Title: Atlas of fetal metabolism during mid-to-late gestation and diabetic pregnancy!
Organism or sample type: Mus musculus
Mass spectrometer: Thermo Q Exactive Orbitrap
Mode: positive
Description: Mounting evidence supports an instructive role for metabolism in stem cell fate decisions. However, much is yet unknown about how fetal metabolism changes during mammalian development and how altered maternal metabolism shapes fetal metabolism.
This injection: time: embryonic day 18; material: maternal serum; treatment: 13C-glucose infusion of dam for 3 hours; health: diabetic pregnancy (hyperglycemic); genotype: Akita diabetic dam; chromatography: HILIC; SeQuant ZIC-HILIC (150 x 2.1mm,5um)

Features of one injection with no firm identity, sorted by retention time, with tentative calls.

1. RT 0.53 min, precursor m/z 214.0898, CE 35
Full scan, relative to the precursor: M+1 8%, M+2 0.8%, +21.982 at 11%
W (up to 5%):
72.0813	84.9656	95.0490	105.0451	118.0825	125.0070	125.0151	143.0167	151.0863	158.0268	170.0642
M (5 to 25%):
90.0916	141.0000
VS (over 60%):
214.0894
Best ion formula, uncertain: C7H18NO4S+. What was isolated is the M+2 isotope of that ion.

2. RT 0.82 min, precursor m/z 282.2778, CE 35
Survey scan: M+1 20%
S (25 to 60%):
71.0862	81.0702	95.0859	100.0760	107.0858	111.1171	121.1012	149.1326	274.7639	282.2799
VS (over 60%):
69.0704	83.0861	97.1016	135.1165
Ion C18H36NO+, likely [M+H]+ of C18H35NO; structure open.
Peaks: 69.0704 C5H9+; 71.0862 C5H11+; 81.0702 C6H9+; 83.0861 C6H11+; 95.0859 C7H11+; 97.1016 C7H13+; 100.0760 C5H10NO+; 107.0858 C8H11+; 111.1171 C8H15+; 121.1012 C9H13+; 135.1165 C10H15+; 149.1326 C11H17+; 282.2799 precursor

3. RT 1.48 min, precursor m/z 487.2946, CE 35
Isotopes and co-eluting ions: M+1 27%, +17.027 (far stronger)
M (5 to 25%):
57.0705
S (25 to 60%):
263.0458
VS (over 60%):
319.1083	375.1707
Tentatively CC(C)(C)c1cc2c(c(C(C)(C)C)c1)OP(=O)(O)Oc1c(cc(C(C)(C)C)cc1C(C)(C)C)C2 (C29H43O4P, [M+H]+). Class: Organic phosphoric acids and derivatives.
Structure candidates for C29H43O4P [M+H]+, most likely first: 0.53 CC(C)(C)c1cc2c(c(C(C)(C)C)c1)OP(=O)(O)Oc1c(cc(C(C)(C)C)cc1C(C)(C)C)C2; 0.04 CC(C)(C)c1ccc2c(C(C)(C)C)c1Cc1c(C(C)(C)C)ccc(c1C(C)(C)C)OP(=O)(O)O2; 0.04 COP1(=O)Oc2c(cc(C(C)(C)C)cc2C(C)(C)C)-c2cc(C(C)(C)C)cc(C(C)(C)C)c2O1; 0.04 CC(C)(C)c1cc2c(c(C(C)(C)C)c1)Cc1c(cc(C(C)(C)C)cc1C(C)(C)C)OP(=O)(O)O2; 0.35 none of these
Peaks: 57.0705 C4H9+; 263.0458 C13H12O4P+; 319.1083 C17H20O4P+; 375.1707 C21H28O4P+

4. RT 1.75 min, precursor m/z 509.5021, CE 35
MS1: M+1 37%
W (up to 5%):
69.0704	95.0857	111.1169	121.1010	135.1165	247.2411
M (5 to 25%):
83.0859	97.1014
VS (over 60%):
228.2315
Best ion formula, uncertain: C32H65N2O2+. Class: Fatty Acyls.
Peaks: 83.0859 C6H11+; 97.1014 C7H13+; 228.2315 C14H30NO+

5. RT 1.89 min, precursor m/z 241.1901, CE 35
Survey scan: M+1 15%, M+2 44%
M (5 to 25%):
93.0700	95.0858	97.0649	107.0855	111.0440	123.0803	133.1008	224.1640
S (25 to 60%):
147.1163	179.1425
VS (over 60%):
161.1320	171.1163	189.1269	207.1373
Best ion formula, uncertain: C13H25N2O2+. The call may need more than this one scan. Some main peaks are unassigned, so the spectrum may be mixed.

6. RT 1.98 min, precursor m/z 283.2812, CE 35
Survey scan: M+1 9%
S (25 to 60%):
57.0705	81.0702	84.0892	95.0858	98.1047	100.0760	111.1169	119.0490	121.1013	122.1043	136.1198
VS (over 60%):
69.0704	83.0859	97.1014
Probably FA 18:1 amide, C18H35NO, as [M+H]+. What was isolated is the M+1 isotope of that ion.

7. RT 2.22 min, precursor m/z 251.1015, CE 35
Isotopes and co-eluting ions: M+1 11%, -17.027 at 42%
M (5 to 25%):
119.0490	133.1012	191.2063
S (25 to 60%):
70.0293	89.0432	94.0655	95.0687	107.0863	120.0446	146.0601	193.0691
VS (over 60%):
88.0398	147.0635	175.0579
Ion C12H15N2O4+, likely [M+H]+ of C12H14N2O4; structure open. Some main peaks are unassigned, so the spectrum may be mixed.

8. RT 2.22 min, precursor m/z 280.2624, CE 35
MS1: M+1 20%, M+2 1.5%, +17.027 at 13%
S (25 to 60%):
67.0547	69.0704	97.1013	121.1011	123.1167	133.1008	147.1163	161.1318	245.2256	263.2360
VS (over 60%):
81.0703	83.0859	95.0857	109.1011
A weak lead: FA 18:2 amide, C18H33NO, [M+H]+.
Peaks: 67.0547 C5H7+; 69.0704 C5H9+; 81.0703 C6H9+; 83.0859 C6H11+; 95.0857 C7H11+; 97.1013 C7H13+; 109.1011 C8H13+; 121.1011 C9H13+; 123.1167 C9H15+; 133.1008 C10H13+; 147.1163 C11H15+; 245.2256 C18H29+ (H2O + NH3 lost); 263.2360 C18H31O+ (NH3 lost)

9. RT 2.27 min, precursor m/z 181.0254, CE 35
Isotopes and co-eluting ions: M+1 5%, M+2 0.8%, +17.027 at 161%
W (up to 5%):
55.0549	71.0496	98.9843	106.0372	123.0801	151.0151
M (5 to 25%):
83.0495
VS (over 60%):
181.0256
Ion C5H10O5P+, likely [M+H]+ of C5H9O5P; structure open.
Structure candidates for C5H9O5P [M+H]+, most likely first: 0.31 O=P12OCC(CO)(CO1)CO2; 0.06 O=P1(O)OCC2(COC2)CO1 (in silico); 0.63 none of these
Peaks: 55.0549 C4H7+; 71.0496 C4H7O+; 83.0495 C5H7O+ (H3PO4 lost); 98.9843 H4O4P+ (C5H6O lost); 151.0151 C4H8O4P+ (CH2O lost); 181.0256 precursor

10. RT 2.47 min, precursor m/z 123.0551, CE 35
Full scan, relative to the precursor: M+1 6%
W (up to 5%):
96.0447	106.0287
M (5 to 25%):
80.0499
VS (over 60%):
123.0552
Likely Nicotinamide, NC(=O)c1cccnc1 (C6H6N2O, [M+H]+). Class: Pyridines and derivatives.
Structure candidates for C6H6N2O [M+H]+, most likely first: 0.89 Nicotinamide, NC(=O)c1cccnc1; 0.03 Isonicotinamide, NC(=O)c1ccncc1; 0.08 none of these
Peaks: 80.0499 C5H6N+ (HNCO lost); 96.0447 C5H6NO+ (HCN lost); 106.0287 C6H4NO+ (NH3 lost); 123.0552 precursor

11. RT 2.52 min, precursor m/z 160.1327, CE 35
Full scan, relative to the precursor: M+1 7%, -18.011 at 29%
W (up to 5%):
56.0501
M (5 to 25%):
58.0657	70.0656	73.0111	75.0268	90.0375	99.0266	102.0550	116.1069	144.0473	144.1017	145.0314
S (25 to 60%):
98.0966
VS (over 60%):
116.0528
Ion formula C8H18NO2+; adduct and structure open. Some main peaks are unassigned, so the spectrum may be mixed.

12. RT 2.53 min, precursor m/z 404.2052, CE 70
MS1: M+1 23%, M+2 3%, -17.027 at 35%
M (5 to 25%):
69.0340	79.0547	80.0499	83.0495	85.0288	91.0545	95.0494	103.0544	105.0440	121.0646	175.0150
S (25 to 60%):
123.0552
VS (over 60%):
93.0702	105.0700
Best ion formula, uncertain: C22H30NO6+.
Structure candidates for C22H26O6 [M+NH4]+, most likely first: 0.31 Cc1ccc(C2OC3COC(c4ccc(C)cc4)OC3C(C(O)CO)O2)cc1; 0.07 Cc1ccccc1C1OC2COC(c3ccccc3C)OC2C(C(O)CO)O1; 0.06 Cc1cccc(C2OC3COC(c4cccc(C)c4)OC3C(C(O)CO)O2)c1; 0.05 Cc1ccc(C2OCC(C3OC(c4ccc(C)cc4)OC3C(O)CO)O2)cc1; 0.51 none of these
Peaks: 69.0340 C4H5O+; 79.0547 C6H7+; 83.0495 C5H7O+; 85.0288 C4H5O2+; 91.0545 C7H7+; 93.0702 C7H9+; 95.0494 C6H7O+; 103.0544 C8H7+; 105.0700 C8H9+; 121.0646 C8H9O+

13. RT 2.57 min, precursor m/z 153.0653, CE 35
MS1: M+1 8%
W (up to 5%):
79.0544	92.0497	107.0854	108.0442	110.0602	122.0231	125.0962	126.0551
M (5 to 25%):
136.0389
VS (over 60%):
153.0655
Likely N1-Methyl-2-pyridone-5-carboxamide, Cn1cc(C(N)=O)ccc1=O (C7H8N2O2, [M+H]+).
Structure candidates for C7H8N2O2 [M+H]+, most likely first: 0.85 N1-Methyl-2-pyridone-5-carboxamide, Cn1cc(C(N)=O)ccc1=O; 0.15 none of these
Peaks: 92.0497 C6H6N+ (CH3NO2 lost); 108.0442 C6H6NO+ (CH3NO lost); 110.0602 C6H8NO+ (HNCO lost); 126.0551 C6H8NO2+ (HCN lost); 136.0389 C7H6NO2+ (NH3 lost); 153.0655 precursor

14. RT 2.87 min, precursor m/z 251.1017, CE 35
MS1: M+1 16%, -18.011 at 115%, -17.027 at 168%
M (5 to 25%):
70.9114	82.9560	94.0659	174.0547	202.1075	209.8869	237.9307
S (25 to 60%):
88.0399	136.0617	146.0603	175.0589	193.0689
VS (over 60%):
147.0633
Ion C12H15N2O4+, likely [M+H]+ of C12H14N2O4; structure open. Some main peaks are unassigned, so the spectrum may be mixed.

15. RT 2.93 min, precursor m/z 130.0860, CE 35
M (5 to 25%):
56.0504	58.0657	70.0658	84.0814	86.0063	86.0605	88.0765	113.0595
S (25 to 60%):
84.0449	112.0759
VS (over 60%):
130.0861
Ion C6H12NO2+, likely [M+H]+ of C6H11NO2; structure open. The spectrum may be mixed.
Peaks: 56.0504 C3H6N+ (C3H6O2 lost); 58.0657 C3H8N+ (C3H4O2 lost); 70.0658 C4H8N+ (C2H4O2 lost); 84.0449 C4H6NO+ (C2H6O lost); 84.0814 C5H10N+ (CH2O2 lost); 86.0605 C4H8NO+ (C2H4O lost); 88.0765 C4H10NO+ (C2H2O lost); 112.0759 C6H10NO+ (H2O lost); 113.0595 C6H9O2+ (NH3 lost); 130.0861 precursor

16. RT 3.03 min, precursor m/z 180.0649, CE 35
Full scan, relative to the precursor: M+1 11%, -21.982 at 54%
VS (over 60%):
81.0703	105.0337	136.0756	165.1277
Ion C9H10NO3+, likely [M+H]+ of C9H9NO3; structure open.
Structure candidates for C9H9NO3 [M+H]+, most likely first: 0.32 Hippuric acid, O=C(O)CNC(=O)c1ccccc1; 0.68 none of these
Peaks: 81.0703 C6H9+ (C3HNO3 lost); 105.0337 C7H5O+ (C2H5NO2 lost); 136.0756 C8H10NO+ (CO2 lost)

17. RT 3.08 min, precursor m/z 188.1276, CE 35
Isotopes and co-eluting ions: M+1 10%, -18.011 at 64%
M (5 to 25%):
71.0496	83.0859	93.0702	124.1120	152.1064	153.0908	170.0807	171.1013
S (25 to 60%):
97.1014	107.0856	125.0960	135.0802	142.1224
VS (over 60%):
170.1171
Tentatively 9-amino-9-oxononanoic acid, NC(=O)CCCCCCCC(=O)O (C9H17NO3, [M+H]+).
Structure candidates for C9H17NO3 [M+H]+, most likely first: 0.52 9-amino-9-oxononanoic acid, NC(=O)CCCCCCCC(=O)O; 0.07 8-amino-7-oxononanoic acid, CC(N)C(=O)CCCCCC(=O)O; 0.05 8-amino-2-methyl-8-oxooctanoic acid, CC(CCCCCC(N)=O)C(=O)O; 0.36 none of these
Peaks: 71.0496 C4H7O+; 83.0859 C6H11+; 93.0702 C7H9+ (C2H9NO3 lost); 97.1014 C7H13+ (C2H5NO3 lost); 107.0856 C8H11+ (CH7NO3 lost); 124.1120 C8H14N+ (CH2O2 + H2O lost); 125.0960 C8H13O+ (CH5NO2 lost); 135.0802 C9H11O+ (2 H2O + NH3 lost); 142.1224 C8H16NO+ (CH2O2 lost); 152.1064 C9H14NO+ (2 H2O lost); 153.0908 C9H13O2+ (H2O + NH3 lost); 170.1171 C9H16NO2+ (H2O lost); 171.1013 C9H15O3+ (NH3 lost)

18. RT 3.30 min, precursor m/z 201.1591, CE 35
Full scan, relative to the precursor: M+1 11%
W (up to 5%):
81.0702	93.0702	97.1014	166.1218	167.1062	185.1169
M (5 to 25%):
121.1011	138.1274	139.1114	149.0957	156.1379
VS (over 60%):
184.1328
Tentatively decanediamide, NC(=O)CCCCCCCCC(N)=O (C10H20N2O2, [M+H]+). Class: Fatty Acyls.
Structure candidates for C10H20N2O2 [M+H]+, most likely first: 0.63 decanediamide, NC(=O)CCCCCCCCC(N)=O; 0.03 2-methylnonanediamide, CC(CCCCCCC(N)=O)C(N)=O; 0.34 none of these
Peaks: 97.1014 C7H13+; 121.1011 C9H13+ (CH8N2O2 lost); 138.1274 C9H16N+ (CH5NO2 lost); 139.1114 C9H15O+ (CH6N2O lost); 156.1379 C9H18NO+ (CH3NO lost); 184.1328 C10H18NO2+ (NH3 lost)

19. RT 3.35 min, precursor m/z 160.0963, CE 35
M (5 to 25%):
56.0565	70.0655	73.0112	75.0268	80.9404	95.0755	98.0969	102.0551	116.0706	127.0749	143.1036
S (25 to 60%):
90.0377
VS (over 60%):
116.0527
Ion formula C7H14NO3+; adduct and structure open. This scan alone may not settle the call. Some main peaks are unassigned, so the spectrum may be mixed. The spectrum may be mixed.

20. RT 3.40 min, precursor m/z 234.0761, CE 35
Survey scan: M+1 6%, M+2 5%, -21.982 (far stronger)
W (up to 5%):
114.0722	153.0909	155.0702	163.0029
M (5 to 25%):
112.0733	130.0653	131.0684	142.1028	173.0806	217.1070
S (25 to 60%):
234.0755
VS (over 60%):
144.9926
Tentatively C[N+](C)(CCO)CCCS(=O)(=O)[O-] (C7H17NO4S, [M+Na]+). Class: Organic sulfonic acids and derivatives.
Structure candidates for C7H17NO4S [M+Na]+, most likely first: 0.56 C[N+](C)(CCO)CCCS(=O)(=O)[O-]; 0.44 none of these
Peaks: 112.0733 C4H11NNaO+; 144.9926 C3H6NaO3S+ (C4H11NO lost); 234.0755 precursor

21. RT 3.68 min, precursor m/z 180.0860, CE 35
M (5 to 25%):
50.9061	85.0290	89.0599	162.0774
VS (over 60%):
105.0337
Best ion formula, uncertain: C6H14NO5+. Some main peaks are unassigned, so the spectrum may be mixed. The spectrum may be mixed.

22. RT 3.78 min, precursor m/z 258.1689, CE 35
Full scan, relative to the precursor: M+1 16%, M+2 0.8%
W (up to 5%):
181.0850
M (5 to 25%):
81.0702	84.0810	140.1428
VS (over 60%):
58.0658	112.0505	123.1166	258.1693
Best ion formula, uncertain: C13H24NO4+.
Structure candidates for C13H23NO4 [M+H]+, most likely first: 0.43 4-oxo-4-(2,2,6,6-tetramethylpiperidin-4-yl)oxybutanoic acid, CC1(C)CC(OC(=O)CCC(=O)O)CC(C)(C)N1; 0.57 none of these
Peaks: 58.0658 C3H8N+; 81.0702 C6H9+; 84.0810 C5H10N+; 123.1166 C9H15+; 140.1428 C9H18N+; 181.0850 C10H13O3+ (C3H11NO lost); 258.1693 precursor

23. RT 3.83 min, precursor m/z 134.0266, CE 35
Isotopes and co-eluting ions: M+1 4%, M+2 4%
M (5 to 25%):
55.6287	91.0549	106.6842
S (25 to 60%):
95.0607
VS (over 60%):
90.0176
Best ion formula, uncertain: C4H8NO2S+. This scan alone may not settle the call. Some main peaks are unassigned, so the spectrum may be mixed.

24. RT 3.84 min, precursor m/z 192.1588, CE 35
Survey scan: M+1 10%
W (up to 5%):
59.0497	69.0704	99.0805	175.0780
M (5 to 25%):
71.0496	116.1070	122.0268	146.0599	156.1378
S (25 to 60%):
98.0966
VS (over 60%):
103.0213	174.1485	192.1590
Tentatively Triisopropanolamine, CC(O)CN(CC(C)O)CC(C)O (C9H21NO3, [M+H]+).
Structure candidates for C9H21NO3 [M+H]+, most likely first: 0.69 Triisopropanolamine, CC(O)CN(CC(C)O)CC(C)O; 0.04 1-[bis(2-hydroxypropyl)amino]propan-1-ol, CCC(O)N(CC(C)O)CC(C)O; 0.27 none of these
Peaks: 71.0496 C4H7O+; 98.0966 C6H12N+ (C3H10O3 lost); 99.0805 C6H11O+ (C3H11NO2 lost); 116.1070 C6H14NO+ (C3H8O2 lost); 156.1378 C9H18NO+ (2 H2O lost); 174.1485 C9H20NO2+ (H2O lost); 192.1590 precursor

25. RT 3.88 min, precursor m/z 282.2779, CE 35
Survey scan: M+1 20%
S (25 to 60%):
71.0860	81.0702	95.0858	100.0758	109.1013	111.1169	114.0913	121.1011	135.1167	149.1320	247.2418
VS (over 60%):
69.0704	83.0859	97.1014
Ion C18H36NO+, likely [M+H]+ of C18H35NO; structure open. Class: Fatty Acyls.
Peaks: 69.0704 C5H9+; 71.0860 C5H11+; 81.0702 C6H9+; 83.0859 C6H11+; 95.0858 C7H11+; 97.1014 C7H13+; 100.0758 C5H10NO+; 109.1013 C8H13+; 111.1169 C8H15+; 114.0913 C6H12NO+; 121.1011 C9H13+; 135.1167 C10H15+; 149.1320 C11H17+; 247.2418 C18H31+ (H2O + NH3 lost)

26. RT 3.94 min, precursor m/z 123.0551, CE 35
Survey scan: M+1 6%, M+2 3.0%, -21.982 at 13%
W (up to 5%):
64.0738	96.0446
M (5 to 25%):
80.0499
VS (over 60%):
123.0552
Tentatively Nicotinamide, NC(=O)c1cccnc1 (C6H6N2O, [M+H]+).
Structure candidates for C6H6N2O [M+H]+, most likely first: 0.68 Nicotinamide, NC(=O)c1cccnc1; 0.24 Isonicotinamide, NC(=O)c1ccncc1; 0.08 none of these
Peaks: 80.0499 C5H6N+ (HNCO lost); 96.0446 C5H6NO+ (HCN lost); 123.0552 precursor

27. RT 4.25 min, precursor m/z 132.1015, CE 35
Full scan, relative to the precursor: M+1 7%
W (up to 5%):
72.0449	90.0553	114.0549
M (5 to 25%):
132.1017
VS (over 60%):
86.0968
Ion C6H14NO2+, likely [M+H]+ of C6H13NO2; structure open.
Structure candidates for C6H13NO2 [M+H]+, most likely first: 0.18 Isoleucine, CCC(C)C(N)C(=O)O; 0.06 Leucine, CC(C)CC(N)C(=O)O; 0.03 2-(propylamino)propanoic acid, CCCNC(C)C(=O)O; 0.73 none of these
Peaks: 86.0968 C5H12N+ (CH2O2 lost); 132.1017 precursor

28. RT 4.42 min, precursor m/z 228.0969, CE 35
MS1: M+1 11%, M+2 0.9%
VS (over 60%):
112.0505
Likely Deoxycytidine, N=c1ccn(C2CC(O)C(CO)O2)c(O)n1 (C9H13N3O4, [M+H]+).
Structure candidates for C9H13N3O4 [M+H]+, most likely first: 0.78 Deoxycytidine, N=c1ccn(C2CC(O)C(CO)O2)c(O)n1; 0.22 none of these
Peaks: 112.0505 C4H6N3O+ (*n1ccc(=N)nc1O)

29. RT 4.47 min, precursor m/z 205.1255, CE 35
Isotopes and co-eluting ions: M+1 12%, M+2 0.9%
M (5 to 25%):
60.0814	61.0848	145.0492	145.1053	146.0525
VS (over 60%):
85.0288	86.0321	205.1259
Ion formula C9H18NO4+; adduct and structure open. What was isolated is the M+1 isotope of that ion.
